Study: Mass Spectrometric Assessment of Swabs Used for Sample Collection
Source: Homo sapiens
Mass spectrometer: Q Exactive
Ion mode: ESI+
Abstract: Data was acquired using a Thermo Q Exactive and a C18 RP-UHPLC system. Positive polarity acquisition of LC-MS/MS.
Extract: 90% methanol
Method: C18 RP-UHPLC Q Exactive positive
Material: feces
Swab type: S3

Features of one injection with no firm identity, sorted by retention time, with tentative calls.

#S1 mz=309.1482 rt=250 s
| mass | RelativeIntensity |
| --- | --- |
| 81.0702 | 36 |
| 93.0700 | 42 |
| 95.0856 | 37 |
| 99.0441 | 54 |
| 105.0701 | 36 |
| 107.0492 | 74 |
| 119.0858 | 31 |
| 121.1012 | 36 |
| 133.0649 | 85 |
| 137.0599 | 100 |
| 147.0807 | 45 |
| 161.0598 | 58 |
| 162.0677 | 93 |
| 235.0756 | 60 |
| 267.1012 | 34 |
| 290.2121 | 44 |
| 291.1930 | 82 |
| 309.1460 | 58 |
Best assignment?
Tentative composition C20H21O3+. (p = 0.56).
Annotated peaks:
  81.0702 = C6H9+
  93.0700 = C7H9+
  95.0856 = C7H11+
  99.0441 = C5H7O2+
  105.0701 = C8H9+
  107.0492 = C7H7O+
  119.0858 = C9H11+
  133.0649 = C9H9O+
  137.0599 = C8H9O2+
  147.0807 = C10H11O+
  161.0598 = C10H9O2+
  162.0677 = C10H10O2+•
  235.0756 = C16H11O2+ (C4H10O lost)
  267.1012 = C17H15O3+ (C3H6 lost)
  309.1460 = C20H21O3+ precursor

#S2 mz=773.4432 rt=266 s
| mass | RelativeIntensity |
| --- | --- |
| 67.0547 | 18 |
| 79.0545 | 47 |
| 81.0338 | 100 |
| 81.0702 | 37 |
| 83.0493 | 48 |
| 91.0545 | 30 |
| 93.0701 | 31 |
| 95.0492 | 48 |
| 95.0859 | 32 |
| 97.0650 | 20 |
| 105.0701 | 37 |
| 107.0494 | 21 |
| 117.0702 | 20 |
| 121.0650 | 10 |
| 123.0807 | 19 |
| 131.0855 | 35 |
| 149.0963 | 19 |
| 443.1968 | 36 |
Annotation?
Small ions: 149.0963 C10H13O+, 131.0855 C10H11+, 123.0807 C8H11O+, 121.0650 C8H9O+, 117.0702 C9H9+, 107.0494 C7H7O+, 105.0701 C8H9+, 97.0650 C6H9O+, 95.0859 C7H11+, 95.0492 C6H7O+, 93.0701 C7H9+, 91.0545 C7H7+, 83.0493 C5H7O+, 81.0702 C6H9+, 81.0338 C5H5O+, 79.0545 C6H7+, 67.0547 C5H7+. Commonly read as 91.0545 (benzyl or tropylium), though other structures fit. No formula scored well. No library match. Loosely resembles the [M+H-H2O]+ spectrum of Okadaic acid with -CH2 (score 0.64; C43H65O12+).

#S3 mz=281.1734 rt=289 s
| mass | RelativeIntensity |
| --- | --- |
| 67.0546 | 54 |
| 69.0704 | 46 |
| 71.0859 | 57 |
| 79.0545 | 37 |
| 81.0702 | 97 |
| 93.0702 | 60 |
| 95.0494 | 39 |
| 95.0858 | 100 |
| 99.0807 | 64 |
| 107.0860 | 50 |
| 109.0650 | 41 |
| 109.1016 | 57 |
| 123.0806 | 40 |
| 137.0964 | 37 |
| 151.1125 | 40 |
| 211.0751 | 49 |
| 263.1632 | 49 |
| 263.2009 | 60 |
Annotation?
Losses from the precursor: H2O to 263.1632. Formula candidates: C16H25O4+, score 0.56. Under C16H25O4+: main product ions: 151.1125 C10H15O+, 137.0964 C9H13O+, 123.0806 C8H11O+, 109.1016 C8H13+, 109.0650 C7H9O+, 107.0860 C8H11+, 99.0807 C6H11O+, 95.0858 C7H11+, 95.0494 C6H7O+, 93.0702 C7H9+, 81.0702 C6H9+, 79.0545 C6H7+, 71.0859 C5H11+, 69.0704 C5H9+, 67.0546 C5H7+. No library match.

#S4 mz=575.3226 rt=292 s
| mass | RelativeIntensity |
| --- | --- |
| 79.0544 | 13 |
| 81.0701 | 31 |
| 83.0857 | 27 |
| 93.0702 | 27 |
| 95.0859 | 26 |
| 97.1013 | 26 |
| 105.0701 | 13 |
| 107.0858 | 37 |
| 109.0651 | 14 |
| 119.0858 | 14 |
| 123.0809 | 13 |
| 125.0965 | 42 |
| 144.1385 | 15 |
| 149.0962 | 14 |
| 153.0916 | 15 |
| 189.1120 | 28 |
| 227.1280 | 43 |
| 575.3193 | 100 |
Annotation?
Small ions: 153.0916 C9H13O2+, 149.0962 C10H13O+, 144.1385 C8H18NO+, 123.0809 C8H11O+, 119.0858 C9H11+, 109.0651 C7H9O+, 107.0858 C8H11+, 105.0701 C8H9+, 97.1013 C7H13+, 95.0859 C7H11+, 93.0702 C7H9+, 83.0857 C6H11+, 81.0701 C6H9+, 79.0544 C6H7+. No formula scored well. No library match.

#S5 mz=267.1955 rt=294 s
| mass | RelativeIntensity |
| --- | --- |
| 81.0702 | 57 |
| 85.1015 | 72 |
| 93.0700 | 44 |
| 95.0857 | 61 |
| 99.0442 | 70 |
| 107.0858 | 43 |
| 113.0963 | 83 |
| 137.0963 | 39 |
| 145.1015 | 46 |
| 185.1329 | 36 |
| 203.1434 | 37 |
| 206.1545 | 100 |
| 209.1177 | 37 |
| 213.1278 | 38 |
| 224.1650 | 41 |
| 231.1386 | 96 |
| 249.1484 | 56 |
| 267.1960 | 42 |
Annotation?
Composition C16H27O3+; not identified further. (p = 0.99).
Annotated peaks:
  81.0702 = C6H9+
  85.1015 = C6H13+
  93.0700 = C7H9+
  95.0857 = C7H11+
  99.0442 = C5H7O2+
  107.0858 = C8H11+
  113.0963 = C7H13O+
  137.0963 = C9H13O+
  145.1015 = C11H13+
  185.1329 = C14H17+ (C2H10O3 lost)
  203.1434 = C14H19O+ (C2H8O2 lost)
  209.1177 = C12H17O3+ (C4H10 lost)
  267.1960 = C16H27O3+ precursor

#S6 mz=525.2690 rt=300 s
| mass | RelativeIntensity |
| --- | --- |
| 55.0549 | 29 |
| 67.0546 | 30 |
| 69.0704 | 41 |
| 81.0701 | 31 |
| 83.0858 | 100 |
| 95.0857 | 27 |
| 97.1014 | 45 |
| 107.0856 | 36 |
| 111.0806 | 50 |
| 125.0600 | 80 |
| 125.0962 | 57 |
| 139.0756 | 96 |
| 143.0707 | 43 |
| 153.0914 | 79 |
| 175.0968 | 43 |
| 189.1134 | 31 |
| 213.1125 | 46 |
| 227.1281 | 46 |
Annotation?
Formula candidates: C27H41O10+, score 0.85. Under C27H41O10+: peaks explained: 227.1281 C12H19O4+, 213.1125 C11H17O4+, 175.0968 C8H15O4+, 153.0914 C9H13O2+, 143.0707 C7H11O3+, 139.0756 C8H11O2+, 125.0600 C7H9O2+, 111.0806 C7H11O+, 107.0856 C8H11+, 97.1014 C7H13+, 95.0857 C7H11+, 83.0858 C6H11+, 81.0701 C6H9+, 69.0704 C5H9+, 67.0546 C5H7+, 55.0549 C4H7+. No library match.

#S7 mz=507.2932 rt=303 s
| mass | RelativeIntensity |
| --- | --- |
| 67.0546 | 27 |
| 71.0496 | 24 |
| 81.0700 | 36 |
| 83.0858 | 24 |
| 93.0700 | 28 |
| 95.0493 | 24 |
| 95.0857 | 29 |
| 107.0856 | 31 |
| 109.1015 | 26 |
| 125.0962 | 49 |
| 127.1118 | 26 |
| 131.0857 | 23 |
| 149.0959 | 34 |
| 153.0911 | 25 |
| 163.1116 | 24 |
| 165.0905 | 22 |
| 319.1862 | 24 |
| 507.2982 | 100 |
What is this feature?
Small ions: 131.0857 C10H11+, 127.1118 C8H15O+, 109.1015 C8H13+, 107.0856 C8H11+, 95.0857 C7H11+, 95.0493 C6H7O+, 93.0700 C7H9+, 83.0858 C6H11+, 81.0700 C6H9+, 71.0496 C4H7O+, 67.0546 C5H7+. No formula scored well. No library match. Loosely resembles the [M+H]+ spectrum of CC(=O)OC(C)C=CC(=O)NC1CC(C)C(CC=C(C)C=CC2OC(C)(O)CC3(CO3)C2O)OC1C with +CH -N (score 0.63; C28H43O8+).

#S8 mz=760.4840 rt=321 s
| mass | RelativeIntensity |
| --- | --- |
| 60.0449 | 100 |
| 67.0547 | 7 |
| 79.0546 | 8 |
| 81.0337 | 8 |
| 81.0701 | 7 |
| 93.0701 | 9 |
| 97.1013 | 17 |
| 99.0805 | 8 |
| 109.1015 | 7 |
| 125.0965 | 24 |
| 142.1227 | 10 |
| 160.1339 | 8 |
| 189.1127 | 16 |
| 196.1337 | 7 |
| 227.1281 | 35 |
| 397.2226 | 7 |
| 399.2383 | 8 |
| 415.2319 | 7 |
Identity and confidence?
Small ions: 160.1339 C8H18NO2+, 142.1227 C8H16NO+, 109.1015 C8H13+, 99.0805 C6H11O+, 97.1013 C7H13+, 93.0701 C7H9+, 81.0701 C6H9+, 81.0337 C5H5O+, 79.0546 C6H7+, 67.0547 C5H7+, 60.0449 C2H6NO+. No formula scored well. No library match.

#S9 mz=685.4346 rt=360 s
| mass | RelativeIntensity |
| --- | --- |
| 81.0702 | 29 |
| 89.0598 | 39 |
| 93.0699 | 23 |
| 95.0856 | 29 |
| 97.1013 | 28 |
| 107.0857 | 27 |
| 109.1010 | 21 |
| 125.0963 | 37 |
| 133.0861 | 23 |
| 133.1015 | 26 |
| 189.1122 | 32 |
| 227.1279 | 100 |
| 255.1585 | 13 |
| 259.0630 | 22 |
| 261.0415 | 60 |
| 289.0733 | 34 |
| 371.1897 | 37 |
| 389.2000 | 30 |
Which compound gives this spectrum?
Small ions: 109.1010 C8H13+, 107.0857 C8H11+, 97.1013 C7H13+, 95.0856 C7H11+, 93.0699 C7H9+, 89.0598 C4H9O2+, 81.0702 C6H9+. Commonly read as 89.0598 (polyethylene glycol unit), though other structures fit. No formula scored well. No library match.

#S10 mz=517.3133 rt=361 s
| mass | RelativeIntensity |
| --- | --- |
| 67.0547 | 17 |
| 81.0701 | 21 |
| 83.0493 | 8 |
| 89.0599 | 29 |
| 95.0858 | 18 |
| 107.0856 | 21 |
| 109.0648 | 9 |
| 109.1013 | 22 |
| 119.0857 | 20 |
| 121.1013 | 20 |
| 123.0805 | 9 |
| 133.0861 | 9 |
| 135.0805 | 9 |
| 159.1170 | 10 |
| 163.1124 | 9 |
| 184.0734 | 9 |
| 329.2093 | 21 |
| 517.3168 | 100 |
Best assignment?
Tentative composition C28H46NaO7+. (p = 0.63).
Annotated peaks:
  67.0547 = C5H7+
  81.0701 = C6H9+
  83.0493 = C5H7O+
  95.0858 = C7H11+
  107.0856 = C8H11+
  109.0648 = C7H9O+
  109.1013 = C8H13+
  119.0857 = C9H11+
  123.0805 = C8H11O+
  135.0805 = C9H11O+
  159.1170 = C12H15+
  163.1124 = C11H15O+
  184.0734 = C9H12O4+•
  329.2093 = C19H30NaO3+
  517.3168 = C28H46NaO7+ precursor
Candidates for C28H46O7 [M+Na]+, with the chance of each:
  Pladienolide A, CCC(O)C(C)C1OC1CC(C)C=CC=C(C)C1OC(=O)CC(O)CCC(C)(O)C(O)C=CC1C: 6%
  CCC(O)C(C)C1OC1CC(C)C=CC=CC1OC(=O)C(C)C(O)CCC(C)(O)C(O)C=CC1C: 4%
  other: 90%

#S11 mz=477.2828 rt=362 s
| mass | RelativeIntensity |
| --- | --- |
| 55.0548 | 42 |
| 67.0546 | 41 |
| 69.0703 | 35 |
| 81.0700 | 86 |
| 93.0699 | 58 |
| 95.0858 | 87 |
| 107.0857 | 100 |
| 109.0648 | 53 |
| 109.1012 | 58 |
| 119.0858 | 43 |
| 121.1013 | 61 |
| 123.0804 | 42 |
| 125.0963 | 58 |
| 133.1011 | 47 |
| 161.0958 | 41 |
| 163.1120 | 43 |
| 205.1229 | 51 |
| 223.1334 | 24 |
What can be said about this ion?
Small ions: 163.1120 C11H15O+, 123.0804 C8H11O+, 119.0858 C9H11+, 109.1012 C8H13+, 109.0648 C7H9O+, 107.0857 C8H11+, 95.0858 C7H11+, 93.0699 C7H9+, 81.0700 C6H9+, 69.0703 C5H9+, 67.0546 C5H7+, 55.0548 C4H7+. Formula candidates: C27H41O7+, score 0.28. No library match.

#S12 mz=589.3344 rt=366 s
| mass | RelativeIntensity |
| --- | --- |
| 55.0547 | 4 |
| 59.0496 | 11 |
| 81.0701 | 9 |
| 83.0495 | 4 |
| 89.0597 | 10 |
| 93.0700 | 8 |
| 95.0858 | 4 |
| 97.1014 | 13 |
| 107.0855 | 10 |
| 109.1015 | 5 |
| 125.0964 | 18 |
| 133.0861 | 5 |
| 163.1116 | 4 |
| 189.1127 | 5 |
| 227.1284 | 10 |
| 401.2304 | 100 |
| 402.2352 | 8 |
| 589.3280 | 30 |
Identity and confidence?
Small ions: 107.0855 C8H11+, 97.1014 C7H13+, 93.0700 C7H9+, 89.0597 C4H9O2+, 81.0701 C6H9+, 59.0496 C3H7O+. Formula candidates: C31H50NaO9+, score 0.13. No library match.

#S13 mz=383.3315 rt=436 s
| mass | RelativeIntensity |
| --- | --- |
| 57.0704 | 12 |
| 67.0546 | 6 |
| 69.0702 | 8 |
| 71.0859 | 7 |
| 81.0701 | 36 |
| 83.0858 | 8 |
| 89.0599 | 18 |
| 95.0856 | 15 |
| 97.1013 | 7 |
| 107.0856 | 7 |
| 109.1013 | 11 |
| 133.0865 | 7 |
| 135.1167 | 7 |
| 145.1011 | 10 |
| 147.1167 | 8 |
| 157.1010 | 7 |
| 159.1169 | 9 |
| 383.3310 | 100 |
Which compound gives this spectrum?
Tentatively 3,5-cholestadien-7-one, CC(C)CCCC(C)C1CCC2C3C(=O)C=C4C=CCCC4(C)C3CCC12C or a related isomer (C27H42O, [M+H]+). Class: Steroids and steroid derivatives. (p = 0.51).
Annotated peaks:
  57.0704 = C4H9+
  67.0546 = C5H7+
  69.0702 = C5H9+
  71.0859 = C5H11+
  81.0701 = C6H9+
  83.0858 = C6H11+
  95.0856 = C7H11+
  97.1013 = C7H13+
  107.0856 = C8H11+
  109.1013 = C8H13+
  135.1167 = C10H15+
  145.1011 = C11H13+
  147.1167 = C11H15+
  157.1010 = C12H13+
  159.1169 = C12H15+
  383.3310 = C27H43O+ precursor
Candidates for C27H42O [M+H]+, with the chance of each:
  3,5-cholestadien-7-one, CC(C)CCCC(C)C1CCC2C3C(=O)C=C4C=CCCC4(C)C3CCC12C: 41%
  CC(C)CCCC(C)C1CCC2C3=CC=C4CC(=O)CCC4(C)C3CCC21C: 20%
  CC(C)CCCC(C)C1CCC2C3=CC(=O)C4CC=CCC4(C)C3CCC21C: 6%
  other: 33%

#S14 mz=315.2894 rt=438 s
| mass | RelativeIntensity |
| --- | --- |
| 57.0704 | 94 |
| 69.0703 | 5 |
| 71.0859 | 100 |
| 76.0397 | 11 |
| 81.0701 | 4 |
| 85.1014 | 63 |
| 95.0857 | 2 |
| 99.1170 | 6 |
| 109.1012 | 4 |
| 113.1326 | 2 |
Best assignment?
C19H39O3+; most likely C19H38O3 as [M+H]+. No structure assigned. (p = 0.77).
Annotated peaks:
  57.0704 = C4H9+
  69.0703 = C5H9+
  71.0859 = C5H11+
  81.0701 = C6H9+
  85.1014 = C6H13+
  99.1170 = C7H15+
  109.1012 = C8H13+

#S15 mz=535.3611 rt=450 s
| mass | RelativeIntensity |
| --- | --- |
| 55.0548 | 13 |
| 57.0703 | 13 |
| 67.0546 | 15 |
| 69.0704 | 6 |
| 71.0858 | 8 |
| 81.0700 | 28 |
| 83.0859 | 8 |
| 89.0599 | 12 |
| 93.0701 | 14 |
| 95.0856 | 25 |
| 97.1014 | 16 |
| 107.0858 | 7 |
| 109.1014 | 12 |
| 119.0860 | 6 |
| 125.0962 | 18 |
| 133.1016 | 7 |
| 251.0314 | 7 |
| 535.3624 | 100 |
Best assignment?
Small ions: 119.0860 C9H11+, 109.1014 C8H13+, 107.0858 C8H11+, 97.1014 C7H13+, 95.0856 C7H11+, 93.0701 C7H9+, 89.0599 C4H9O2+, 83.0859 C6H11+, 81.0700 C6H9+, 71.0858 C5H11+, 69.0704 C5H9+, 67.0546 C5H7+, 57.0703 C4H9+, 55.0548 C4H7+. Commonly read as 89.0599 (polyethylene glycol unit), though other structures fit. Formula candidates: C31H51O7+, score 0.25. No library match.

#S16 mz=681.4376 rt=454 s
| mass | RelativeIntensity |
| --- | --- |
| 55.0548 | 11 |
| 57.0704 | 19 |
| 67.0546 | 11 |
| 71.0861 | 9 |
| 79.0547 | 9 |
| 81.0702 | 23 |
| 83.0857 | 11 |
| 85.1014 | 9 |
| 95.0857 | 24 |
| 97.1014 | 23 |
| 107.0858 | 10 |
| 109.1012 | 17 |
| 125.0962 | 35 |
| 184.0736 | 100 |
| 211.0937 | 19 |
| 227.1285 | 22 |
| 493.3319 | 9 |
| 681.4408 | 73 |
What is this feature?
Formula candidates: C41H61O8+, score 0.58. The first would be C41H60O8 as [M+H]+. Under C41H61O8+: assigned ions: 493.3319 C32H45O4+, 227.1285 C12H19O4+, 109.1012 C8H13+, 107.0858 C8H11+, 97.1014 C7H13+, 95.0857 C7H11+, 85.1014 C6H13+, 83.0857 C6H11+, 81.0702 C6H9+, 79.0547 C6H7+, 71.0861 C5H11+, 67.0546 C5H7+, 57.0704 C4H9+, 55.0548 C4H7+. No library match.

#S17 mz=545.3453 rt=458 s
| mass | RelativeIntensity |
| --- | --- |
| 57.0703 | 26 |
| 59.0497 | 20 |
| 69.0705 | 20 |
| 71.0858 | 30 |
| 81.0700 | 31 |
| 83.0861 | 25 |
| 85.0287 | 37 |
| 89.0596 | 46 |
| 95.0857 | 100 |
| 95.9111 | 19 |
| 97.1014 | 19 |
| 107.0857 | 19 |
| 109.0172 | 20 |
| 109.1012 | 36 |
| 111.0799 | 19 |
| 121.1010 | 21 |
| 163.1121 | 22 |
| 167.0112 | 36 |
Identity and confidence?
Small ions: 163.1121 C11H15O+, 109.1012 C8H13+, 107.0857 C8H11+, 97.1014 C7H13+, 95.0857 C7H11+, 89.0596 C4H9O2+, 85.0287 C4H5O2+, 83.0861 C6H11+, 81.0700 C6H9+, 71.0858 C5H11+, 69.0705 C5H9+, 59.0497 C3H7O+, 57.0703 C4H9+. Commonly read as 89.0596 (polyethylene glycol unit), though other structures fit. Formula candidates: C25H54O10P+, score 0.23; C30H50NaO7+, score 0.18. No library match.

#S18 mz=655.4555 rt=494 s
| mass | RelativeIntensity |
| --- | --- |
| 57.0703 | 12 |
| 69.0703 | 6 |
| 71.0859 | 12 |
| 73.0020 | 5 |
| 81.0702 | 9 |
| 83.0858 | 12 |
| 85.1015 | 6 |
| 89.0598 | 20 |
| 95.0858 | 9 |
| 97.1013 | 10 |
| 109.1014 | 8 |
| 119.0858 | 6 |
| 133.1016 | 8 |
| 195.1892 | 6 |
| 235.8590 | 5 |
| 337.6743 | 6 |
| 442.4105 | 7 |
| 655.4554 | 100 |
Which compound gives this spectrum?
Small ions: 119.0858 C9H11+, 109.1014 C8H13+, 97.1013 C7H13+, 95.0858 C7H11+, 89.0598 C4H9O2+, 85.1015 C6H13+, 83.0858 C6H11+, 81.0702 C6H9+, 71.0859 C5H11+, 69.0703 C5H9+, 57.0703 C4H9+. Commonly read as 89.0598 (polyethylene glycol unit), though other structures fit. Formula candidates: C40H63O7+, score 0.46. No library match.

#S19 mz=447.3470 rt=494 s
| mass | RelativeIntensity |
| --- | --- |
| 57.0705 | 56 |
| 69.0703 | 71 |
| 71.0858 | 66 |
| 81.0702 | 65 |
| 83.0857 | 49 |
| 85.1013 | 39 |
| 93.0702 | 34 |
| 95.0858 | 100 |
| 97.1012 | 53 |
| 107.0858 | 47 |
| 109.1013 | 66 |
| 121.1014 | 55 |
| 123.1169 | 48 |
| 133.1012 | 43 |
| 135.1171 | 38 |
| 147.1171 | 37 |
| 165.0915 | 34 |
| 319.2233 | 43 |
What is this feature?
Tentative composition C28H47O4+. A better scan would help confirm this. (p = 0.88).
Annotated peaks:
  57.0705 = C4H9+
  69.0703 = C5H9+
  71.0858 = C5H11+
  81.0702 = C6H9+
  83.0857 = C6H11+
  85.1013 = C6H13+
  93.0702 = C7H9+
  95.0858 = C7H11+
  97.1012 = C7H13+
  107.0858 = C8H11+
  109.1013 = C8H13+
  123.1169 = C9H15+
  135.1171 = C10H15+
  147.1171 = C11H15+
  165.0915 = C10H13O2+

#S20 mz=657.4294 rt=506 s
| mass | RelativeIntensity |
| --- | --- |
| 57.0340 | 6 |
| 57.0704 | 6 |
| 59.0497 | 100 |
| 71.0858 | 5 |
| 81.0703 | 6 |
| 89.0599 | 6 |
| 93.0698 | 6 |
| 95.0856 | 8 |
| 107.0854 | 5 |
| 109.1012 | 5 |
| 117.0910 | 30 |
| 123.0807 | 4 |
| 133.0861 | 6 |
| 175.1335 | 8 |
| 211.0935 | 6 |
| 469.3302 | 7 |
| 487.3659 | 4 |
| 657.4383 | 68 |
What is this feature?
Small ions: 117.0910 C6H13O2+, 109.1012 C8H13+, 95.0856 C7H11+, 93.0698 C7H9+, 89.0599 C4H9O2+, 81.0703 C6H9+, 71.0858 C5H11+, 59.0497 C3H7O+, 57.0704 C4H9+, 57.0340 C3H5O+. No formula scored well. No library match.

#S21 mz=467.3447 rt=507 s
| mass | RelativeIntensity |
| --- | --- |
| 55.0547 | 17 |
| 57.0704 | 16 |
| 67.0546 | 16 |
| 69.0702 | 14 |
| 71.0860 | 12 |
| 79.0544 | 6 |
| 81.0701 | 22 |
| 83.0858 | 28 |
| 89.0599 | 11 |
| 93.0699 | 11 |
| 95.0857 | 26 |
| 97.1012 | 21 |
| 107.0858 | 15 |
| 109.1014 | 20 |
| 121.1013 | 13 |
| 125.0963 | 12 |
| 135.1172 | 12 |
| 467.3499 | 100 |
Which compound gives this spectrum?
Small ions: 135.1172 C10H15+, 109.1014 C8H13+, 107.0858 C8H11+, 97.1012 C7H13+, 95.0857 C7H11+, 93.0699 C7H9+, 89.0599 C4H9O2+, 83.0858 C6H11+, 81.0701 C6H9+, 79.0544 C6H7+, 71.0860 C5H11+, 69.0702 C5H9+, 67.0546 C5H7+, 57.0704 C4H9+, 55.0547 C4H7+. Commonly read as 89.0599 (polyethylene glycol unit), though other structures fit. No formula scored well. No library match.

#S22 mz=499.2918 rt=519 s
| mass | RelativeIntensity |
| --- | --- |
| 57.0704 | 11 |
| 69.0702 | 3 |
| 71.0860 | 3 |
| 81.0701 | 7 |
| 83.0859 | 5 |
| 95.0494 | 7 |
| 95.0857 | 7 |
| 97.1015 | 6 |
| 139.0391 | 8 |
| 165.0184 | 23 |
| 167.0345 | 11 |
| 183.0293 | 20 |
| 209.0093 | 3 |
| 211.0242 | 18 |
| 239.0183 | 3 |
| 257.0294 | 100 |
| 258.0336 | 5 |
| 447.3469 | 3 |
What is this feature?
Small ions: 139.0391 C7H7O3+, 97.1015 C7H13+, 95.0857 C7H11+, 95.0494 C6H7O+, 83.0859 C6H11+, 81.0701 C6H9+, 57.0704 C4H9+. Formula candidates: C26H43O9+, score 0.16. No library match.

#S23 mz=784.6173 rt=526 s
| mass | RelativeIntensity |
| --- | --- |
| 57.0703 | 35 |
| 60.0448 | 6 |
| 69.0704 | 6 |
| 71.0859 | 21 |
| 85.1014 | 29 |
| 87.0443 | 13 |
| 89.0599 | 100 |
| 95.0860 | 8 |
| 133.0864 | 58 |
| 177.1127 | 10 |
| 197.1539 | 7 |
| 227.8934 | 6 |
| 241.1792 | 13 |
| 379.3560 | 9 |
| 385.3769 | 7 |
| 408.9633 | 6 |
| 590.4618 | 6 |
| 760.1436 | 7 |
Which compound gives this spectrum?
Small ions: 95.0860 C7H11+, 89.0599 C4H9O2+, 87.0443 C4H7O2+, 85.1014 C6H13+, 71.0859 C5H11+, 69.0704 C5H9+, 60.0448 C2H6NO+, 57.0703 C4H9+. Commonly read as 89.0599 (polyethylene glycol unit), though other structures fit. No formula scored well. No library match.

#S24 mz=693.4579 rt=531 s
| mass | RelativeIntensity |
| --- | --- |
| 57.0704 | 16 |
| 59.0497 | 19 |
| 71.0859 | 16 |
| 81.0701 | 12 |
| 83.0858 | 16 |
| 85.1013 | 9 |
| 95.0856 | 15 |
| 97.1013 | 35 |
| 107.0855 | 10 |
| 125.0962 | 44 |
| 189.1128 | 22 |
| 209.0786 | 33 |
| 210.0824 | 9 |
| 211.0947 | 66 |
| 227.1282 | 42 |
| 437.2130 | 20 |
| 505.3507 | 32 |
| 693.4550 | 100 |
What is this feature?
Tentative composition C37H66NaO10+.
Annotated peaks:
  57.0704 = C4H9+
  59.0497 = C3H7O+
  71.0859 = C5H11+
  81.0701 = C6H9+
  83.0858 = C6H11+
  85.1013 = C6H13+
  95.0856 = C7H11+
  97.1013 = C7H13+
  107.0855 = C8H11+
  189.1128 = C9H17O4+
  209.0786 = C9H14NaO4+
  211.0947 = C9H16NaO4+
  227.1282 = C12H19O4+
  693.4550 = C37H66NaO10+ precursor

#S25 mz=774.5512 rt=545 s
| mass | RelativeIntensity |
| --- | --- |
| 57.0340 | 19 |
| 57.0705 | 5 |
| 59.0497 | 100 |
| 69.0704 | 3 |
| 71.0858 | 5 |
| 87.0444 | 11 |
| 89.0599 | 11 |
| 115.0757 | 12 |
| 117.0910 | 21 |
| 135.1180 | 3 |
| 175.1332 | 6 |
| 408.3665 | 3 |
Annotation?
Small ions: 117.0910 C6H13O2+, 115.0757 C6H11O2+, 89.0599 C4H9O2+, 87.0444 C4H7O2+, 71.0858 C5H11+, 59.0497 C3H7O+, 57.0340 C3H5O+. No formula scored well. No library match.
